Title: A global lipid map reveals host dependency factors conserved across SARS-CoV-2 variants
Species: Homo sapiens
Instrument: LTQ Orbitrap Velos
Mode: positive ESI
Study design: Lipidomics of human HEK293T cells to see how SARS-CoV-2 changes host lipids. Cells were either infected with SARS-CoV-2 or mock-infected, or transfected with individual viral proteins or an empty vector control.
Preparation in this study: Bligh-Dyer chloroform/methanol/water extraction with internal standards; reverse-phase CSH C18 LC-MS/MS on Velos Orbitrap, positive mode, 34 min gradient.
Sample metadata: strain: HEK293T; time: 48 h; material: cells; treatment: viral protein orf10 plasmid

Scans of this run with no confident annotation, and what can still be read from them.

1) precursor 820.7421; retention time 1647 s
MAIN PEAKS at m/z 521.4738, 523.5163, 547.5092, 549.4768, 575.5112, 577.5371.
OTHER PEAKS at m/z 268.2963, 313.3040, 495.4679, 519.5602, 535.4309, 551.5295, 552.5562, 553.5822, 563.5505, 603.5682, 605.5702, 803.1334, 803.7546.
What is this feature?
The ion is C51H98NO6+.

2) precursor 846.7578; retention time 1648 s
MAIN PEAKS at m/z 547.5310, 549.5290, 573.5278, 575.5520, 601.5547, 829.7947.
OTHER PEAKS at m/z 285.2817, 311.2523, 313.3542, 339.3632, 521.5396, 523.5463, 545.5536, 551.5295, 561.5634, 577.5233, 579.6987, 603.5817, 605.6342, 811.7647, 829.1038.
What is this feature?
Best ion formula, uncertain: C53H100NO6+.

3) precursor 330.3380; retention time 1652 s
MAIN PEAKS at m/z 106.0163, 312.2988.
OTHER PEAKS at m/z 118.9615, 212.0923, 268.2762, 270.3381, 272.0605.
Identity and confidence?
The ion is C20H44NO2+. Much of the strong signal is not assigned to this ion.

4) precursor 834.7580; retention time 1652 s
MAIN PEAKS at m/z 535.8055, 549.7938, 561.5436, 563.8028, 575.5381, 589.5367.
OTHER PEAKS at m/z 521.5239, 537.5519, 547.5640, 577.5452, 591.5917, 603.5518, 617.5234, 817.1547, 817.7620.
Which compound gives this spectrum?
Best ion formula, uncertain: C52H100NO6+. Much of the strong signal is not assigned to this ion.

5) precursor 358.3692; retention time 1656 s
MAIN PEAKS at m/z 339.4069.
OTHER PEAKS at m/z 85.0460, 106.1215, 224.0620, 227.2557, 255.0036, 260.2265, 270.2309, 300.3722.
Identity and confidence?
Best ion formula, uncertain: C22H48NO2+.

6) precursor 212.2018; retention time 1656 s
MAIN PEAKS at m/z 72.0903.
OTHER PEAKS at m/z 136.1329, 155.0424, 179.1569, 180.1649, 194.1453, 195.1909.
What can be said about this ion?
Best ion formula, uncertain: C13H26NO+. Much of the strong signal is not assigned to this ion.

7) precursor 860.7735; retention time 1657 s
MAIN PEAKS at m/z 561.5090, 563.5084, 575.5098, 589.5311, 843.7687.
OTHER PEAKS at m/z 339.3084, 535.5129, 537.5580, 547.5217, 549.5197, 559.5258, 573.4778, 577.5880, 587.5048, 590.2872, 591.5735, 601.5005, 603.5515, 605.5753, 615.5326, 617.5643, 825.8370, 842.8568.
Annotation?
The ion is C54H102NO6+.

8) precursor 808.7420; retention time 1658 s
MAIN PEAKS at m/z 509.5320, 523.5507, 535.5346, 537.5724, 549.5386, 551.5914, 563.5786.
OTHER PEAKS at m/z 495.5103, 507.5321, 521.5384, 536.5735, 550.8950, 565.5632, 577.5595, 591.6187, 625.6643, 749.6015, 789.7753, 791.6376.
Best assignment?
Best ion formula, uncertain: C50H98NO6+.

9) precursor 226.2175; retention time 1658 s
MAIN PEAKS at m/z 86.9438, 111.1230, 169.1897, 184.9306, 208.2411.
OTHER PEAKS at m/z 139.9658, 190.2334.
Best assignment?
Best ion formula, uncertain: C14H28NO+. This scan alone may not settle the call. Much of the strong signal is not assigned to this ion.

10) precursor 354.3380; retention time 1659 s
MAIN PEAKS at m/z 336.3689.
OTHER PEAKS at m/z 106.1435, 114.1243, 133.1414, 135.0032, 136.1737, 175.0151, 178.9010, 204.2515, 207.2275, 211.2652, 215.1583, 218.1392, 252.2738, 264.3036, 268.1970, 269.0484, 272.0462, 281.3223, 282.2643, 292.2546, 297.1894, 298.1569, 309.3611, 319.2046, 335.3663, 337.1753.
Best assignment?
Best ion formula, uncertain: C22H44NO2+. Much of the strong signal is not assigned to this ion.

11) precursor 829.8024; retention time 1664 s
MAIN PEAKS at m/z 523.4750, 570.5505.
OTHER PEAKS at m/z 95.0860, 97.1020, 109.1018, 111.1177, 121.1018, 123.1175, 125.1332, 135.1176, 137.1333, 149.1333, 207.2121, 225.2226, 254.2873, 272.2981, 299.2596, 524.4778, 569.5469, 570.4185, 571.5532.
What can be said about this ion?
By mass alone: 109.1018 C8H13+, 95.0860 C7H11+. No formula scored well. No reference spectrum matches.

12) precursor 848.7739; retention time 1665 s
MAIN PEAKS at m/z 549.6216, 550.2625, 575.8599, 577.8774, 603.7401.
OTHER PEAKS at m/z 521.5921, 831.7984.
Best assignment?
Best ion formula, uncertain: C53H102NO6+. Much of the strong signal is not assigned to this ion.

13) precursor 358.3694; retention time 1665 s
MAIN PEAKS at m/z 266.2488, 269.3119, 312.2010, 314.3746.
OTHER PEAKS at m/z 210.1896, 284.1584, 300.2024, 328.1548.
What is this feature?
Best ion formula, uncertain: C22H48NO2+. Much of the strong signal is not assigned to this ion.

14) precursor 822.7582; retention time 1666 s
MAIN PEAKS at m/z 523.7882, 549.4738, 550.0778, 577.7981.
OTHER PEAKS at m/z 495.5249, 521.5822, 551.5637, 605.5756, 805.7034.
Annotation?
The ion is C51H100NO6+. This scan alone may not settle the call. Much of the strong signal is not assigned to this ion.

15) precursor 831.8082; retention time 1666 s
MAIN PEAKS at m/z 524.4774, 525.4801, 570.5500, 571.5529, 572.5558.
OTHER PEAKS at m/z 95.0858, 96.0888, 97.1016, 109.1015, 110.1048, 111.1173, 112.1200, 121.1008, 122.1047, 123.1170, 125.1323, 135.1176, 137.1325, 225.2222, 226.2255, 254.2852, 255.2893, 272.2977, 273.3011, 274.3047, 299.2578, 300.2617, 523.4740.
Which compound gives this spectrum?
By mass alone: 123.1170 C9H15+, 109.1015 C8H13+, 95.0858 C7H11+. No formula scored well. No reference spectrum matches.

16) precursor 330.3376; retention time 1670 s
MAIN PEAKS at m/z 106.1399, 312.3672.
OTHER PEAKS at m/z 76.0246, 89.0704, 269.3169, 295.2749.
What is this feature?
Best ion formula, uncertain: C20H44NO2+. Much of the strong signal is not assigned to this ion.

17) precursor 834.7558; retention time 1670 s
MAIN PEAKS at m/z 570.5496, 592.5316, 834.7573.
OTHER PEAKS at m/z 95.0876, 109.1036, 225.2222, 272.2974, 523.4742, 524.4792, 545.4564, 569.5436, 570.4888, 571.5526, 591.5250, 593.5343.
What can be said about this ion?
Best ion formula, uncertain: C52H100NO6+. This scan alone may not settle the call.
Assigned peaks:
  225.2222 = C15H29O+
  523.4742 = C33H63O4+
  570.5496 = C35H72NO4+
  592.5316 = C37H70NO4+
  834.7573 = C52H100NO6+ (precursor)

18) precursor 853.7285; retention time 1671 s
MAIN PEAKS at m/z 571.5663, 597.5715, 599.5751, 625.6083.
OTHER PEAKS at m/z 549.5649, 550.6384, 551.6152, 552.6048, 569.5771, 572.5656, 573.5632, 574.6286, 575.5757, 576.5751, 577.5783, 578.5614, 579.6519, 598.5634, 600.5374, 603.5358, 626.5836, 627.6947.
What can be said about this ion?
The ion is C53H98NaO6+. This scan alone may not settle the call.

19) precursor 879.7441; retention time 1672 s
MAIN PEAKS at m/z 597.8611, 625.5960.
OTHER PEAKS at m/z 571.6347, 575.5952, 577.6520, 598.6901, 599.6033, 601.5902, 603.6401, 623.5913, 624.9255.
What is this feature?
The ion is C55H100NaO6+. This scan alone may not settle the call. Much of the strong signal is not assigned to this ion.
